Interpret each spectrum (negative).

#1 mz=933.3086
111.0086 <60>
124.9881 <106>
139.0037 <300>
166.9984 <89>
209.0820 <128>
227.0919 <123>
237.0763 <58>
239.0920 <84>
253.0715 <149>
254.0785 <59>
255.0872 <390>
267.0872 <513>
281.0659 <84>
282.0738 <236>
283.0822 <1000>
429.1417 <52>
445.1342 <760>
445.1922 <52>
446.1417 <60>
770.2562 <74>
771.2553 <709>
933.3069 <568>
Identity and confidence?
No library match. No confident formula. Neutral losses: C6H10O5 to 771.2553. Fragments with one fitting formula: 111.0086 C5H3O3-. CE 27.5.

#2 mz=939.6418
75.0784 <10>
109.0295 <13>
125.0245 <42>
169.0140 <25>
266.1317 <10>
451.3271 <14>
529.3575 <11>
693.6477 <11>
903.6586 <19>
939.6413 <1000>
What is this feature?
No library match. No confident formula. Fragments with one fitting formula: 125.0245 C6H5O3-, 109.0295 C6H5O2-. CE 27.5.

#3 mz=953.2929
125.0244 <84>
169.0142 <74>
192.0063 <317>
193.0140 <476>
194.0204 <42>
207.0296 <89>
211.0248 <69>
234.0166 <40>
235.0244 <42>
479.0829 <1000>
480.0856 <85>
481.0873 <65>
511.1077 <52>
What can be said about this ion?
Fragment formulas: 479.0829 C21H19O13-, 207.0296 C10H7O5-, 193.0140 C9H5O5-, 125.0244 C6H5O3-. Best ion formula, uncertain: C43H53O24-. Confidence 0.60. CE 27.5.

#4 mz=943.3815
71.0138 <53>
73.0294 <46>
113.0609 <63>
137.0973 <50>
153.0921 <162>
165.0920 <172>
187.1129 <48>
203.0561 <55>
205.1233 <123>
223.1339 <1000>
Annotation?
Best ion formula, uncertain: C44H63O22-. Confidence 0.60. CE 27.5.

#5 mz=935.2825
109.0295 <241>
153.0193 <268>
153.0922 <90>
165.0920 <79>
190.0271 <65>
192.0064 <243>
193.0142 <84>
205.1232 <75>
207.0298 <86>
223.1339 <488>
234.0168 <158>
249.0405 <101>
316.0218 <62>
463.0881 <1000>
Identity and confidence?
Main product ions: 463.0881 C21H19O12-, 223.1339 C13H19O3-, 153.0193 C7H5O4-. Best ion formula, uncertain: C43H51O23-. Confidence 0.58. CE 27.5.

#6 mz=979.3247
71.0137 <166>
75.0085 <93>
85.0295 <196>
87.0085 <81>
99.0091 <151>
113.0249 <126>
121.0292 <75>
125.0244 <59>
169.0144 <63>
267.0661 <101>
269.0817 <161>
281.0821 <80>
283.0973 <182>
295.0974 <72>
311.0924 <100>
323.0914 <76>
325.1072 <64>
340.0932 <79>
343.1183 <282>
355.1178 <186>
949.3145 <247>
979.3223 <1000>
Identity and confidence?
Assigned ions: 949.3145 C48H53O20-, 355.1178 C20H19O6-, 343.1183 C19H19O6-, 85.0295 C4H5O2-. Best ion formula, uncertain: C49H55O21-. Confidence 0.58. CE 27.5.

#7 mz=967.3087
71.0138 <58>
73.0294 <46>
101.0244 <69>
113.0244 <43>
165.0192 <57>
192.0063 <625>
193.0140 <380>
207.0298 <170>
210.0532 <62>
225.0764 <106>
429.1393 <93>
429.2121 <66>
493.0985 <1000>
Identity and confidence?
Fragments: 493.0985 C22H21O13-, 429.1393 C19H25O11-, 225.0764 C11H13O5-, 207.0298 C10H7O5-, 193.0140 C9H5O5-, 101.0244 C4H5O3-. Best ion formula, uncertain: C44H55O24-. Confidence 0.82. CE 27.5.

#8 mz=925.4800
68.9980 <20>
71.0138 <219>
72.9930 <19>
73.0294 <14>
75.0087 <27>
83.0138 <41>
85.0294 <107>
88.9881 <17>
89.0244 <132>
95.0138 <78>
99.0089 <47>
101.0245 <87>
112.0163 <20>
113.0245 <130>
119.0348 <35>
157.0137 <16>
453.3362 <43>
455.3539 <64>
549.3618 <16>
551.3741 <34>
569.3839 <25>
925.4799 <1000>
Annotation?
Main product ions: 113.0245 C5H5O3-, 89.0244 C3H5O3-, 71.0138 C3H3O2-. [M-H]- of C47H74O18; a weak lead is CC1(C)CCC2(C(=O)O)CCC3(C)C(=CCC4C5(C)CCC(OC6OC(C(=O)O)C(O)C(OC7OCC(O)C(O)C7O)C6OC6OC(CO)C(O)C(O)C6O)C(C)(C)C5CCC43C)C2C1 or something close to it. Confidence 0.52. CE 27.5.

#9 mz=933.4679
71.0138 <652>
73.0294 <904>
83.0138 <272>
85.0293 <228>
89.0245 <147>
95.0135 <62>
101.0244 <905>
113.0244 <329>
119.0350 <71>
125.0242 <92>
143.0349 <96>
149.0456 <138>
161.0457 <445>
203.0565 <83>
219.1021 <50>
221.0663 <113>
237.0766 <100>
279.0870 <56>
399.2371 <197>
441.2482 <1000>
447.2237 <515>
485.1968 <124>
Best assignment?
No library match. No confident formula. Fragments with one fitting formula: 161.0457 C6H9O5-, 113.0244 C5H5O3-, 101.0244 C4H5O3-, 73.0294 C3H5O2-, 71.0138 C3H3O2-. CE 27.5.

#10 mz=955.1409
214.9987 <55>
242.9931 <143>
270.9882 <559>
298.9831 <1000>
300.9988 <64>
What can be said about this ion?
Best ion formula, uncertain: C42H35O26-. Confidence 0.73. CE 27.5.

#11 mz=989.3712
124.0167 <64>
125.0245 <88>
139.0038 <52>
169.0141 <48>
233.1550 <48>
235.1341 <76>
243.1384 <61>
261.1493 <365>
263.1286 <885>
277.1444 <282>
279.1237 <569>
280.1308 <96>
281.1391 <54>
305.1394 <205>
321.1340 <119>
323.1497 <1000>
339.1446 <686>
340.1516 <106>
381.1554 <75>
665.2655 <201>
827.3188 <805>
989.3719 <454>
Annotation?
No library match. No confident formula. Neutral losses: C6H10O5 to 827.3188, C12H20O10 to 665.2655. Fragments with one fitting formula: 125.0245 C6H5O3-. CE 27.5.

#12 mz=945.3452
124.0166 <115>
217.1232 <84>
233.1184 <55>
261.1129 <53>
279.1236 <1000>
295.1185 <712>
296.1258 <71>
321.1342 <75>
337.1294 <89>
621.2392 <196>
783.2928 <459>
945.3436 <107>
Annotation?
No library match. No confident formula. Neutral losses: C6H10O5 to 783.2928, C12H20O10 to 621.2392. CE 27.5.

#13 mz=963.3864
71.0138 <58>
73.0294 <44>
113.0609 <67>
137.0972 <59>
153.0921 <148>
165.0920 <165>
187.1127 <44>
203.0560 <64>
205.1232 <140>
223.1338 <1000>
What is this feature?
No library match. No confident formula. Fragments with one fitting formula: 137.0972 C9H13O-, 113.0609 C6H9O2-, 71.0138 C3H3O2-. CE 27.5.

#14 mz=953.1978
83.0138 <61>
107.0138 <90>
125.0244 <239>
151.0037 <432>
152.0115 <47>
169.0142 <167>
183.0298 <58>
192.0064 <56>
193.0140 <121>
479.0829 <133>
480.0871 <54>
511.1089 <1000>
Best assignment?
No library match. No confident formula. Fragments with one fitting formula: 125.0244 C6H5O3-, 83.0138 C4H3O2-. CE 27.5.

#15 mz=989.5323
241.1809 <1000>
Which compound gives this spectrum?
Best ion formula, uncertain: C49H81O20-. Confidence 0.87. CE 27.5.

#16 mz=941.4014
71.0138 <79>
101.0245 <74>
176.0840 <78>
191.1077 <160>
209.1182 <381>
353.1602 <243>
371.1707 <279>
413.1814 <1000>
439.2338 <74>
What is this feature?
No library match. No confident formula. Fragments with one fitting formula: 101.0245 C4H5O3-, 71.0138 C3H3O2-. CE 27.5.

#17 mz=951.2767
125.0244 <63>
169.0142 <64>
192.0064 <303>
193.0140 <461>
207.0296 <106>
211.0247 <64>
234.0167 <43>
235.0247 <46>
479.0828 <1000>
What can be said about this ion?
Assigned ions: 479.0828 C21H19O13-, 207.0296 C10H7O5-, 193.0140 C9H5O5-. Best ion formula, uncertain: C43H51O24-. Confidence 0.63. CE 27.5.

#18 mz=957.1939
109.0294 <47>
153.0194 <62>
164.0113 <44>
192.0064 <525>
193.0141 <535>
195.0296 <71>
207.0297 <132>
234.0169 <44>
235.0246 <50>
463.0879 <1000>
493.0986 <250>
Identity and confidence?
Main product ions: 493.0986 C22H21O13-, 463.0879 C21H19O12-, 207.0297 C10H7O5-, 193.0141 C9H5O5-. Best ion formula, uncertain: C43H41O25-. Confidence 0.61. CE 27.5.

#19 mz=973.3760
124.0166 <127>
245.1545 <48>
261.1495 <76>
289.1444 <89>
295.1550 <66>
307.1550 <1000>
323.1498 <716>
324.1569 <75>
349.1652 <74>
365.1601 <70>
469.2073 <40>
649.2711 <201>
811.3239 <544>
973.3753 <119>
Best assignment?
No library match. No confident formula. Neutral losses: C6H10O5 to 811.3239, C12H20O10 to 649.2711. CE 27.5.

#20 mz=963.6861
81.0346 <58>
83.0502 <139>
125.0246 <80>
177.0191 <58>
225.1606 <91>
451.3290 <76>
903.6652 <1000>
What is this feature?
Main product ions: 903.6652 C48H87N8O8-, 225.1606 C12H21N2O2-, 177.0191 C9H5O4-, 125.0246 C6H5O3-, 83.0502 C5H7O-, 81.0346 C5H5O-. [M+CH3COO]- of C48H88N8O8; best candidate, uncertain: O=C1CCCCC(=O)NCCCCCCNC(=O)CCCCC(=O)NCCCCCCNC(=O)CCCCC(=O)NCCCCCCNC(=O)CCCCC(=O)NCCCCCCN1. Confidence 0.66. CE 27.5.
Possible structures for C48H88N8O8 [M+CH3COO]- (probability): 0.66 O=C1CCCCC(=O)NCCCCCCNC(=O)CCCCC(=O)NCCCCCCNC(=O)CCCCC(=O)NCCCCCCNC(=O)CCCCC(=O)NCCCCCCN1; 0.34 something else

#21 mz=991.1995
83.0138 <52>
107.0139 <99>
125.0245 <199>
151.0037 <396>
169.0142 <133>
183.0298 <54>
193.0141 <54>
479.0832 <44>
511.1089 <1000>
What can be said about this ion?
Peaks explained: 511.1089 C22H23O14-, 183.0298 C8H7O5-, 169.0142 C7H5O5-, 125.0245 C6H5O3-. Best ion formula, uncertain: C43H43O27-. Confidence 0.76. CE 27.5.

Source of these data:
Study organism: Ardisia japonica
Instrument: Q Exactive
Dataset: Reference metabolome of Ardisia japonica, several tissues, redundant spectra removed
